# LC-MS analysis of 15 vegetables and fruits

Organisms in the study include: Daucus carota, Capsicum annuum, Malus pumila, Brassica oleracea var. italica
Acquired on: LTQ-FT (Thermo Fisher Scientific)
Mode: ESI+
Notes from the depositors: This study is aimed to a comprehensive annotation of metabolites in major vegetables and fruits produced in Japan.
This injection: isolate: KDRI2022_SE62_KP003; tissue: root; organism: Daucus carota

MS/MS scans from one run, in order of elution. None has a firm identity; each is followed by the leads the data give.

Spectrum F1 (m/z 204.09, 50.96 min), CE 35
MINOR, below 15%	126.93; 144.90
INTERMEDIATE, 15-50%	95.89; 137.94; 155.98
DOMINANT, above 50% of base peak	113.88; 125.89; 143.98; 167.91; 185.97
Best ion formula, uncertain: C8H14NO5+. This spectrum alone may not be enough to confirm it.

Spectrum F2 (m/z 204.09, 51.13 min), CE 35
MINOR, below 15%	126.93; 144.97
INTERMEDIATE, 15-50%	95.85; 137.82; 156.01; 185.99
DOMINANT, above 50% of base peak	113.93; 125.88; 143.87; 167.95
Best ion formula, uncertain: C8H14NO5+. This spectrum alone may not be enough to confirm it.

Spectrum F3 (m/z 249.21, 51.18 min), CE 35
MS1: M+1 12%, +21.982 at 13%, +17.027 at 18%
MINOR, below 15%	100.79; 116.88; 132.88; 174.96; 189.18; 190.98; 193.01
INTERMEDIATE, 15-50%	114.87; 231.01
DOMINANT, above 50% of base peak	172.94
Best ion formula, uncertain: C13H29O4+. This spectrum alone may not be enough to confirm it.

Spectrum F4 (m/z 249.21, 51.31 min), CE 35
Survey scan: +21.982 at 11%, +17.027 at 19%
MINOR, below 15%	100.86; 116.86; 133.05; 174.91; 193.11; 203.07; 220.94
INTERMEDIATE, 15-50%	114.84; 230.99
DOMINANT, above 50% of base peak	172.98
Best ion formula, uncertain: C13H29O4+. This spectrum alone may not be enough to confirm it.

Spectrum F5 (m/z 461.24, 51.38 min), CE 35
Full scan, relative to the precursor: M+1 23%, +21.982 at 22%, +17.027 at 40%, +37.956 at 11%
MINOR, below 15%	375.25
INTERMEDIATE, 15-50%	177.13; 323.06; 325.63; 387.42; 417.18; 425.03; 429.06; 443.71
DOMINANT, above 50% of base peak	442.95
Best ion formula, uncertain: C22H37O10+. This spectrum alone may not be enough to confirm it.

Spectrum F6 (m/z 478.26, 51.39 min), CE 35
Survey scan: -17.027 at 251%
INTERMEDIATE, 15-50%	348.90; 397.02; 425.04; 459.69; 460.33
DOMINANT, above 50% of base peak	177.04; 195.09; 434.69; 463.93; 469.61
Best ion formula, uncertain: C26H40NO5S+. This spectrum alone may not be enough to confirm it.

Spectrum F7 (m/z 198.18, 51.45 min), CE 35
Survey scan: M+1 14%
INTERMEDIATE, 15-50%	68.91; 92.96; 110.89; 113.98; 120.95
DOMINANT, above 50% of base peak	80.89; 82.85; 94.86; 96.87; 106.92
Best ion formula, uncertain: C12H24NO+. This spectrum alone may not be enough to confirm it.

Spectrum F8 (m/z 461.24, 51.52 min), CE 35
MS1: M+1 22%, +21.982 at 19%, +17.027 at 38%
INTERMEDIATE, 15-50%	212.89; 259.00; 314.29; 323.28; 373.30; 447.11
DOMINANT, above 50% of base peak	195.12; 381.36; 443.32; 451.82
Best ion formula, uncertain: C22H37O10+. This spectrum alone may not be enough to confirm it.

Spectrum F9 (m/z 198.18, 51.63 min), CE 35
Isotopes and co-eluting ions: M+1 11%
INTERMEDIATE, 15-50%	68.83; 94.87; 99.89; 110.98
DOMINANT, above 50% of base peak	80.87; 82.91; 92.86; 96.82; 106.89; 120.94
Best ion formula, uncertain: C12H24NO+. This spectrum alone may not be enough to confirm it.

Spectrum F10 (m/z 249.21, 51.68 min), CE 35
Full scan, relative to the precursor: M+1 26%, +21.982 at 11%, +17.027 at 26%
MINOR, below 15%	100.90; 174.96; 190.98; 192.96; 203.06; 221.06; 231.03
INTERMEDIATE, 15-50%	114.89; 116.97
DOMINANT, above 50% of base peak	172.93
Best ion formula, uncertain: C13H29O4+. This spectrum alone may not be enough to confirm it.

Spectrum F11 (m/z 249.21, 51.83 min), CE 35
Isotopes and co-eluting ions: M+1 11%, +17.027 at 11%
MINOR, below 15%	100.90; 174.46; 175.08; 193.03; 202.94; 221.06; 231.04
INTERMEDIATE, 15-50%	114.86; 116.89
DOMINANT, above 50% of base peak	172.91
Best ion formula, uncertain: C13H29O4+. This spectrum alone may not be enough to confirm it.

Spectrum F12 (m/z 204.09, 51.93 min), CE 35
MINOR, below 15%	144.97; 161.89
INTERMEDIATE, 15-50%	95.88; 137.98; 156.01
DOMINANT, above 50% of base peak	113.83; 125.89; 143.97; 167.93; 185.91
Best ion formula, uncertain: C8H14NO5+. This spectrum alone may not be enough to confirm it.

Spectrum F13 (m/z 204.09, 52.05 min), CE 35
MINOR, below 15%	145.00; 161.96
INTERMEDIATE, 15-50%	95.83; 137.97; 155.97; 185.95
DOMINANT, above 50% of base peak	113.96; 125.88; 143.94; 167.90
Best ion formula, uncertain: C8H14NO5+. This spectrum alone may not be enough to confirm it.

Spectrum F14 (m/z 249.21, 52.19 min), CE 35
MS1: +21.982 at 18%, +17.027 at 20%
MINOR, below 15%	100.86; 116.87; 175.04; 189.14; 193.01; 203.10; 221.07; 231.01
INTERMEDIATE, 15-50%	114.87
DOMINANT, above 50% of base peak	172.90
Best ion formula, uncertain: C13H29O4+. This spectrum alone may not be enough to confirm it.

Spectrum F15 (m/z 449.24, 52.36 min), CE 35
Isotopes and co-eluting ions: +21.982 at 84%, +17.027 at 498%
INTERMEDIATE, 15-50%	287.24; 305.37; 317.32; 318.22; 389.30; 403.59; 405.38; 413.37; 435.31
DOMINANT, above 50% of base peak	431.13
Best ion formula, uncertain: C22H33N4O6+. This spectrum alone may not be enough to confirm it.

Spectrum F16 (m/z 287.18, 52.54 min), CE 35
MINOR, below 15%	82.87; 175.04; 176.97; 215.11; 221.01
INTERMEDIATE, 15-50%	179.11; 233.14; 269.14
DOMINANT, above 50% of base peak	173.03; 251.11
Best ion formula, uncertain: C15H27O5+. This spectrum alone may not be enough to confirm it.

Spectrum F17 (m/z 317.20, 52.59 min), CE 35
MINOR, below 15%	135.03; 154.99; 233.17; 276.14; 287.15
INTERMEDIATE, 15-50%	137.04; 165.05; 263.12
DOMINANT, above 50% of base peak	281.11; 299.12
Best ion formula, uncertain: C16H29O6+. This spectrum alone may not be enough to confirm it.

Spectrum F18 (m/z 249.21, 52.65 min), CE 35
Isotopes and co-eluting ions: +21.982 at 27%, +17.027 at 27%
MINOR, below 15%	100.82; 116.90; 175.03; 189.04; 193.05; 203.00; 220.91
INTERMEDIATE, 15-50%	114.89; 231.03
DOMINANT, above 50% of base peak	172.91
Best ion formula, uncertain: C13H29O4+. This spectrum alone may not be enough to confirm it.

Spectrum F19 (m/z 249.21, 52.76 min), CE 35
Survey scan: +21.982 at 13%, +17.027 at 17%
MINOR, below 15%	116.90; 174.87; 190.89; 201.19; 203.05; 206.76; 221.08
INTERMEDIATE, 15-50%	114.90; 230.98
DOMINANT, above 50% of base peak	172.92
Best ion formula, uncertain: C13H29O4+. This spectrum alone may not be enough to confirm it.

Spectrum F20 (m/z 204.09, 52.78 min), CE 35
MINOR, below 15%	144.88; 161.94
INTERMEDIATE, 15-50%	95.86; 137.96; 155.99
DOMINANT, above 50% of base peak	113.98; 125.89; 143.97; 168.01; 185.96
Best ion formula, uncertain: C8H14NO5+. This spectrum alone may not be enough to confirm it.

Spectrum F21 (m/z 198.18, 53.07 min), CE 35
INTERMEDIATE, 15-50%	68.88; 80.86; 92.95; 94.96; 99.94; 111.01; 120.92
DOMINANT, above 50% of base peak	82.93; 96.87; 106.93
Best ion formula, uncertain: C12H24NO+. This spectrum alone may not be enough to confirm it.

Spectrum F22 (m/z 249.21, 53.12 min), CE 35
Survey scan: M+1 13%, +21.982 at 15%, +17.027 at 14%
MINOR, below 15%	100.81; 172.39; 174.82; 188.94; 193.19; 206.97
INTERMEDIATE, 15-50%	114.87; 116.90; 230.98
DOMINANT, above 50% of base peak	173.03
Best ion formula, uncertain: C13H29O4+. This spectrum alone may not be enough to confirm it.

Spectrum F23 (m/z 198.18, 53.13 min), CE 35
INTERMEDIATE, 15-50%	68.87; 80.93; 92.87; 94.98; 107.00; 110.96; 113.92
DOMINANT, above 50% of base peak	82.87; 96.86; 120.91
Best ion formula, uncertain: C12H24NO+. This spectrum alone may not be enough to confirm it.

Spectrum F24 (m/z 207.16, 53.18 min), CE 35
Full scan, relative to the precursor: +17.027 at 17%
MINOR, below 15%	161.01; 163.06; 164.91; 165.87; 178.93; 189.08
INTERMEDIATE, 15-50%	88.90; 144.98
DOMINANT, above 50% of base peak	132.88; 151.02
Best ion formula, uncertain: C10H23O4+. This spectrum alone may not be enough to confirm it.

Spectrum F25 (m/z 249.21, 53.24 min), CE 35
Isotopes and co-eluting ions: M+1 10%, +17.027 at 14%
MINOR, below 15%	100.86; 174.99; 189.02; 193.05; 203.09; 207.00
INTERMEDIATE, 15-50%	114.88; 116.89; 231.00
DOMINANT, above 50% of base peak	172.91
Best ion formula, uncertain: C13H29O4+. This spectrum alone may not be enough to confirm it.

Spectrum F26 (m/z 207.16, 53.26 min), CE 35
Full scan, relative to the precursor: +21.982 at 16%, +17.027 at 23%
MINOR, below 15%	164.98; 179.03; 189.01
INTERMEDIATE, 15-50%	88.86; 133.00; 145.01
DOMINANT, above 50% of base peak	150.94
Best ion formula, uncertain: C10H23O4+. This spectrum alone may not be enough to confirm it.

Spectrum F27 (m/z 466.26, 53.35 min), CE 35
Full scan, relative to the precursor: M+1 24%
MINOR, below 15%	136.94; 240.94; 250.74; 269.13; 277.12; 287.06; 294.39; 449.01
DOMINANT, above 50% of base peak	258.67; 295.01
Best ion formula, uncertain: C21H40NO10+. This spectrum alone may not be enough to confirm it.

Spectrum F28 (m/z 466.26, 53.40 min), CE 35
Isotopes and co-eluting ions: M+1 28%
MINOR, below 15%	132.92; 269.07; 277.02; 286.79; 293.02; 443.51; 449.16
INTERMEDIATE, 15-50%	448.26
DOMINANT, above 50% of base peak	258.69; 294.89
Best ion formula, uncertain: C21H40NO10+. This spectrum alone may not be enough to confirm it.

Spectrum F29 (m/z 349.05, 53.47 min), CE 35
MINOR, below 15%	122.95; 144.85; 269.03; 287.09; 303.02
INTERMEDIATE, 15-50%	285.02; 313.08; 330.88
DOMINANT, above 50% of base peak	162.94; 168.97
Best ion formula, uncertain: C10H14N4O8P+. This spectrum alone may not be enough to confirm it.

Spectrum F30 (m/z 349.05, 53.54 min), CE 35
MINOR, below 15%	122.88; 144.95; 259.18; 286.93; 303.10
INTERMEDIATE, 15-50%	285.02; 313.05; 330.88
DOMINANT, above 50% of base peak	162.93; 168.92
Best ion formula, uncertain: C10H14N4O8P+. This spectrum alone may not be enough to confirm it.

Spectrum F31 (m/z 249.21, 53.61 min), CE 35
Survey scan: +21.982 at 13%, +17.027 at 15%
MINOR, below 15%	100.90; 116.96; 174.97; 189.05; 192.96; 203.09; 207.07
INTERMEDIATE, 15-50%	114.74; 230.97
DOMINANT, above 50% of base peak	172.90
Best ion formula, uncertain: C13H29O4+. This spectrum alone may not be enough to confirm it.

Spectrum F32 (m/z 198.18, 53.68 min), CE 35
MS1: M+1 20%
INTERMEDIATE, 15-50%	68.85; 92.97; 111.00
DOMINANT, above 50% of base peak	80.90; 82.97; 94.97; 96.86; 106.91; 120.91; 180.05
Best ion formula, uncertain: C12H24NO+. This spectrum alone may not be enough to confirm it.

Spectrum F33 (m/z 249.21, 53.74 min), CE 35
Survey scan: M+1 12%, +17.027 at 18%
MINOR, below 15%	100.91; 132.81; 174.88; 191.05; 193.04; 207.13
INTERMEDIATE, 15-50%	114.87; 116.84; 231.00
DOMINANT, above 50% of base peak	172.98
Best ion formula, uncertain: C13H29O4+. This spectrum alone may not be enough to confirm it.

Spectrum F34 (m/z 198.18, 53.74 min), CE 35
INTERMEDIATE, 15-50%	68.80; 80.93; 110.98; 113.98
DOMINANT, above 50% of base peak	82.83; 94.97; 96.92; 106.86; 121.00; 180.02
Best ion formula, uncertain: C12H24NO+. This spectrum alone may not be enough to confirm it.
